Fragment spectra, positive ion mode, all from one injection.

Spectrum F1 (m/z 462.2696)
{83.049:4, 101.060:18 (C5H9O2+), 111.044:36 (C6H7O2+), 129.055:52, 147.065:42, 183.102:14 (C10H15O3+), 201.112:100 (C10H17O4+), 219.123:1, 255.160:2, 311.149:3, 329.160:12 (C16H25O7+ loss of C6H15NO2), 347.170:2, 401.218:5 (C20H33O8+ loss of C2H7NO)}
Likely formula C22H36O9 ([M+NH4]+, ion C22H40NO9+). RT = 447 s

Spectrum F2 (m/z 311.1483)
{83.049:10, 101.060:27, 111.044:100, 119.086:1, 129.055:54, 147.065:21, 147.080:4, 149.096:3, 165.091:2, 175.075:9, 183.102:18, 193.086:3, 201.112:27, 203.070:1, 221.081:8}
Candidate ion formulas, none certain: C16H23O6+ (98% of fragment height). Top candidate: [M+H]+ of C16H22O6. Under C16H23O6+: fragment formulas: 221.081 C12H13O4+, 201.112 C10H17O4+, 183.102 C10H15O3+, 175.075 C11H11O2+, 111.044 C6H7O2+, 101.060 C5H9O2+, 83.049 C5H7O+. RT = 448 s

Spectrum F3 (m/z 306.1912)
{101.060:100 (C5H9O2+), 107.086:20 (C8H11+ loss of C6H17NO6), 111.044:34 (C6H7O2+ loss of C8H21NO4), 125.096:18 (C8H13O+ loss of C6H15NO5), 129.055:35, 133.101:32 (C10H13+ loss of C4H15NO6), 147.065:27, 161.096:30 (C11H13O+ loss of C3H15NO5), 179.107:29 (C11H15O2+ loss of C3H13NO4), 189.090:18 (C12H13O2+ loss of C2H15NO4), 203.115:33, 207.102:31 (C12H15O3+ loss of C2H13NO3), 211.132:30, 225.111:28, 239.128:36 (C13H19O4+ loss of CH9NO2), 243.159:22 (C13H23O4+ loss of CH5NO2), 246.112:16, 271.132:20, 274.043:20, 288.167:34, 288.267:23, 289.143:57}
Tentative composition C14H28NO6+. This ion alone may not settle the call. RT = 454 s

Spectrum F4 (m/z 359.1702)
{81.070:19 (C6H9+), 95.049:21 (C6H7O+), 99.044:16 (C5H7O2+), 109.065:33 (C7H9O+), 111.044:49 (C6H7O2+), 113.060:14 (C6H9O2+), 115.075:27 (C6H11O2+), 121.101:16 (C9H13+), 123.081:43 (C8H11O+), 127.039:17 (C6H7O3+), 129.055:23, 143.070:22 (C7H11O3+), 145.050:100 (C6H9O4+), 149.096:15 (C10H13O+), 150.055:19, 161.081:17 (C7H13O4+ loss of C10H14O4), 199.096:28 (C10H15O4+ loss of C7H12O4), 213.112:16 (C11H17O4+ loss of C6H10O4), 251.164:19 (C15H23O3+ loss of C2H4O5), 273.185:22, 291.196:64, 305.212:23}
Tentative composition C17H27O8+. RT = 479 s

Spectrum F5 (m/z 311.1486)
{83.049:10 (C5H7O+), 101.060:17 (C5H9O2+), 111.044:100 (C6H7O2+), 119.086:1, 129.055:50, 147.065:12, 147.080:5, 149.096:3, 165.091:2, 175.075:10 (C11H11O2+ loss of C5H12O4), 183.102:22 (C10H15O3+ loss of C6H8O3), 193.086:3, 201.112:13 (C10H17O4+ loss of C6H6O2), 203.070:1, 221.081:8 (C12H13O4+ loss of C4H10O2), 239.092:1}
Likely formula C16H22O6 ([M+H]+, ion C16H23O6+). A better scan would help confirm this. RT = 484 s.
Chance of each structure for C16H22O6 [M+H]+: COC(=O)CCc1oc(CCCC(C)=O)c(C)c1C(=O)OC: 0.12; trimethyl 6,7-dimethylidenecyclooctane-1,1,4-tricarboxylate, C=C1CC(C(=O)OC)CCC(C(=O)OC)(C(=O)OC)CC1=C: 0.03; not listed: 0.85

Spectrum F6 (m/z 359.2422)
{81.034:17 (C5H5O+), 81.070:47 (C6H9+), 93.070:22 (C7H9+), 95.049:57 (C6H7O+), 95.086:20 (C7H11+), 109.065:87 (C7H9O+), 121.101:25 (C9H13+), 123.080:86 (C8H11O+), 131.086:22 (C10H11+), 145.101:18 (C11H13+), 149.096:20 (C10H13O+), 159.117:36 (C12H15+), 177.127:45 (C12H17O+ loss of C7H18O5), 201.127:19, 219.138:24, 221.154:18, 251.164:48, 255.175:18 (C18H23O+ loss of CH12O5), 273.185:47 (C18H25O2+ loss of CH10O4), 291.196:100 (C18H27O3+ loss of CH8O3), 305.211:74 (C19H29O3+ loss of 3 H2O), 323.222:46 (C19H31O4+ loss of 2 H2O)}
Likely formula C19H34O6 ([M+H]+, ion C19H35O6+). A better scan would help confirm this. RT = 485 s

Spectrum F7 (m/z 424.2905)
{83.049:5 (C5H7O+), 99.080:1, 101.060:16 (C5H9O2+), 111.044:42 (C6H7O2+), 113.096:2, 115.075:2, 129.055:25, 131.107:63 (C7H15O2+), 143.071:2, 147.065:10, 155.070:2, 161.081:1, 169.086:11 (C9H13O3+), 173.081:2, 183.102:2, 187.097:34 (C9H15O4+), 189.149:12 (C10H21O3+), 201.112:11 (C10H17O4+), 207.159:3, 245.138:3, 259.154:100, 389.204:3}
Likely formula C20H38O8 ([M+NH4]+, ion C20H42NO8+). RT = 492 s

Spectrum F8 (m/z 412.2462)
{81.070:20 (C6H9+), 93.070:10 (C7H9+), 95.049:10 (C6H7O+), 95.086:9 (C7H11+), 105.070:9 (C8H9+), 107.086:10 (C8H11+), 109.065:14 (C7H9O+), 121.101:13 (C9H13+), 123.080:19 (C8H11O+), 125.096:10 (C8H13O+), 131.086:11 (C10H11+), 145.101:12 (C11H13+), 149.096:15 (C10H13O+), 163.112:9 (C11H15O+), 221.154:10 (C14H21O2+ loss of C5H18ClNO4), 255.175:9, 273.185:38, 291.195:100, 305.211:70, 327.172:12 (C18H28ClO3+ loss of CH11NO3), 341.188:15 (C19H30ClO3+ loss of H9NO3), 359.198:10 (C19H32ClO4+ loss of 2 H2O + NH3)}
Tentative composition C19H39ClNO6+. RT = 496 s

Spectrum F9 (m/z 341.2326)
{93.070:7 (C7H9+), 95.086:7 (C7H11+), 97.101:7 (C7H13+), 106.065:10, 107.085:7 (C8H11+), 121.065:7 (C8H9O+), 123.080:36 (C8H11O+), 125.096:11 (C8H13O+), 131.086:7 (C10H11+), 132.044:70, 135.080:6 (C9H11O+), 145.101:6 (C11H13+ loss of C8H20O5), 149.096:47 (C10H13O+ loss of C9H20O4), 150.055:8, 175.112:6 (C12H15O+ loss of C7H18O4), 203.127:7 (C10H19O4+ loss of C9H14O), 217.159:14, 225.102:15, 269.092:10, 273.185:21 (C18H25O2+ loss of CH8O3), 291.195:100 (C18H27O3+ loss of CH6O2), 305.211:8 (C19H29O3+ loss of 2 H2O)}
Tentative composition C19H33O5+. RT = 500 s

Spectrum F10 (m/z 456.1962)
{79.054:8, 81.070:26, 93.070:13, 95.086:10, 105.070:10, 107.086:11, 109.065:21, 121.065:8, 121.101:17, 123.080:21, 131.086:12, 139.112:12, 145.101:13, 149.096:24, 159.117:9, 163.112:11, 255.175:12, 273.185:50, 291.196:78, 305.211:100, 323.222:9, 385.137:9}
Fragments with one fitting formula: 163.112 C11H15O+, 159.117 C12H15+, 149.096 C10H13O+, 145.101 C11H13+, 139.112 C9H15O+, 131.086 C10H11+, 123.080 C8H11O+, 121.101 C9H13+, 121.065 C8H9O+, 109.065 C7H9O+, 107.086 C8H11+, 105.070 C8H9+, 95.086 C7H11+, 93.070 C7H9+, 81.070 C6H9+, 79.054 C6H7+. RT = 507 s

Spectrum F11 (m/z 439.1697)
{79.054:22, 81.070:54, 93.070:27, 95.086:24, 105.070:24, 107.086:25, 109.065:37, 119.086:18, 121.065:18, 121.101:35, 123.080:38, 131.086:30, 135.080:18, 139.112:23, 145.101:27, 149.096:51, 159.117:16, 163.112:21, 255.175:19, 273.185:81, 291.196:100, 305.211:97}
Fragments with one fitting formula: 163.112 C11H15O+, 159.117 C12H15+, 149.096 C10H13O+, 145.101 C11H13+, 139.112 C9H15O+, 135.080 C9H11O+, 131.086 C10H11+, 123.080 C8H11O+, 121.101 C9H13+, 121.065 C8H9O+, 119.086 C9H11+, 109.065 C7H9O+, 107.086 C8H11+, 105.070 C8H9+, 95.086 C7H11+, 93.070 C7H9+, 81.070 C6H9+, 79.054 C6H7+. RT = 508 s

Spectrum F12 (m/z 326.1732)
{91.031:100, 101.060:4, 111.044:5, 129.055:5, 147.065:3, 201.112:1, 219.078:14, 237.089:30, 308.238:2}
Tentative composition C18H25NNaO3+. This ion alone may not settle the call. Much of the strong signal is not assigned to this ion. RT = 514 s

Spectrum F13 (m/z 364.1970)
{83.049:2, 99.081:1, 101.060:100 (C5H9O2+), 111.044:11 (C6H7O2+), 115.075:3, 129.055:9, 143.070:1, 147.065:6, 155.070:17 (C8H11O3+), 183.102:2, 187.096:66 (C9H15O4+ loss of C7H15NO4), 201.112:14 (C10H17O4+ loss of C6H13NO4)}
Likely formula C16H26O8 ([M+NH4]+, ion C16H30NO8+). Likely class: Carboxylic acids and derivatives. A better scan would help confirm this. RT = 515 s

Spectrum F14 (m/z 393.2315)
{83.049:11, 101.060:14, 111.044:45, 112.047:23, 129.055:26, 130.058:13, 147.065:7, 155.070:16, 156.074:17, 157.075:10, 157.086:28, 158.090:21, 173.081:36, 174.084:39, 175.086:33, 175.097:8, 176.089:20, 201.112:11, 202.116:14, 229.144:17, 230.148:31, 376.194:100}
Composition C18H34NO8+; not identified further. What was isolated is the M+1 isotope of that ion. RT = 528 s

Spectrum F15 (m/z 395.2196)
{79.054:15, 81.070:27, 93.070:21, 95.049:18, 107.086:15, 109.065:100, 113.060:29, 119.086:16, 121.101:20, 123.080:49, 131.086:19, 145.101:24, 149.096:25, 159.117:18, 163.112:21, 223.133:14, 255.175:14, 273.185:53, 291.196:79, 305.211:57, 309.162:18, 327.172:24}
Fragments with one fitting formula: 163.112 C11H15O+, 159.117 C12H15+, 149.096 C10H13O+, 145.101 C11H13+, 131.086 C10H11+, 123.080 C8H11O+, 121.101 C9H13+, 119.086 C9H11+, 113.060 C6H9O2+, 109.065 C7H9O+, 107.086 C8H11+, 95.049 C6H7O+, 93.070 C7H9+, 81.070 C6H9+, 79.054 C6H7+. Candidate ion formulas, none certain: C23H32NaO4+ (100% of fragment height). RT = 542 s

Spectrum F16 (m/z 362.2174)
{83.049:6 (C5H7O+), 85.065:6 (C5H9O+), 95.049:5 (C6H7O+), 97.065:3, 101.060:4 (C5H9O2+), 111.044:25 (C6H7O2+), 113.060:100 (C6H9O2+), 115.075:9 (C6H11O2+), 129.055:15, 143.070:22 (C7H11O3+), 147.065:4, 155.070:30 (C8H11O3+), 161.081:25 (C7H13O4+), 173.081:23 (C8H13O4+ loss of C9H19NO3), 183.102:4 (C10H15O3+ loss of C7H17NO4), 185.117:29 (C10H17O3+ loss of C7H15NO4), 201.112:3, 215.128:21 (C11H19O4+ loss of C6H13NO3), 216.131:4, 217.107:14 (C10H17O5+ loss of C7H15NO2), 275.201:6, 345.155:52}
Tentative composition C17H32NO7+. RT = 546 s

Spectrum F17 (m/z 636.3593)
{83.049:100 (C5H7O+), 91.054:2, 101.060:21 (C5H9O2+), 107.086:2, 111.044:57 (C6H7O2+), 119.086:2, 129.055:5, 201.112:2, 401.217:2}
Likely formula C30H50O13 ([M+NH4]+, ion C30H54NO13+). A better scan would help confirm this. RT = 559 s.
Chance of each structure for C30H50O13 [M+NH4]+: O=C(O)CCCCC(=O)OCCCCOC(=O)CCCCC(=O)OCCCCOC(=O)CCCCC(=O)OCCCCO (in silico): 0.15; not listed: 0.85

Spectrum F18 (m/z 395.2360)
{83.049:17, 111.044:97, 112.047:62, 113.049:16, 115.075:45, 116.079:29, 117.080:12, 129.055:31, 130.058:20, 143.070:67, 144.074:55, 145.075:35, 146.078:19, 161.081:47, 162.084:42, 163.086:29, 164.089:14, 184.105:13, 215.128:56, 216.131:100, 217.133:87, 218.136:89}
Fragments with one fitting formula: 161.081 C7H13O4+, 143.070 C7H11O3+, 115.075 C6H11O2+, 111.044 C6H7O2+, 83.049 C5H7O+. RT = 573 s

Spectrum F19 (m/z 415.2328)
{81.070:6 (C6H9+), 83.049:12 (C5H7O+), 93.070:3, 101.060:47 (C5H9O2+), 107.086:3, 109.065:10 (C7H9O+), 111.044:86 (C6H7O2+), 119.086:3, 129.055:89, 133.101:3, 145.101:3, 147.065:53, 179.107:3, 183.102:22 (C10H15O3+), 197.117:5 (C11H17O3+), 201.112:100 (C10H17O4+), 215.128:15 (C11H19O4+), 269.175:4 (C15H25O4+ loss of C6H10O4), 273.185:6 (C18H25O2+ loss of C3H10O6), 291.196:6 (C18H27O3+ loss of C3H8O5), 305.211:4 (C19H29O3+ loss of C2H6O5), 329.161:5 (C16H25O7+ loss of C5H10O)}
Likely formula C21H34O8 ([M+H]+, ion C21H35O8+). RT = 598 s

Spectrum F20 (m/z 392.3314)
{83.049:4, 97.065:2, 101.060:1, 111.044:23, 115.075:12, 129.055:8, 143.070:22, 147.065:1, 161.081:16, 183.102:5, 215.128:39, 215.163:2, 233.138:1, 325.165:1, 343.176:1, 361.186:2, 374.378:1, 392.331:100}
Fragments with one fitting formula: 161.081 C7H13O4+, 143.070 C7H11O3+, 115.075 C6H11O2+, 111.044 C6H7O2+, 97.065 C6H9O+, 83.049 C5H7O+. RT = 603 s

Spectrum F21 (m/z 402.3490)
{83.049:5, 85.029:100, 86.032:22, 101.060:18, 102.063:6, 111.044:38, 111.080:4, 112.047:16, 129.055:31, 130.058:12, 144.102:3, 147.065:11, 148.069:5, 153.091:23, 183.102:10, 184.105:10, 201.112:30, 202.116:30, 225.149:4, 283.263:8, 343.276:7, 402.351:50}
Tentative composition C23H46NO4+. What was isolated is the M+2 isotope of that ion. RT = 607 s

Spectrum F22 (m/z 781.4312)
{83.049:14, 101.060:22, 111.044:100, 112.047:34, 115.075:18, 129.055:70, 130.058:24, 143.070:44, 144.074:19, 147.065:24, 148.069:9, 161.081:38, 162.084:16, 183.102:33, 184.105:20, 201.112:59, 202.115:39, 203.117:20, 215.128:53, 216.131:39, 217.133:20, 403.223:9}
Fragments with one fitting formula: 161.081 C7H13O4+, 143.070 C7H11O3+, 115.075 C6H11O2+, 111.044 C6H7O2+, 101.060 C5H9O2+, 83.049 C5H7O+. RT = 609 s

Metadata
Source given for the study: environmental samples
Mass spectrometer: Q Exactive
Study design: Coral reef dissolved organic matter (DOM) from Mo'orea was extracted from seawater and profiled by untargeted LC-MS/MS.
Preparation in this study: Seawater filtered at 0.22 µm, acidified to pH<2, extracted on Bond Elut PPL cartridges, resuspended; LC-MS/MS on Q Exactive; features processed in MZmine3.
Method: Q Exactive LC-MS/MS, PPL extract
Material: seawater DOM (PPL extract)
Setting: coral reef, Mo'orea
Project: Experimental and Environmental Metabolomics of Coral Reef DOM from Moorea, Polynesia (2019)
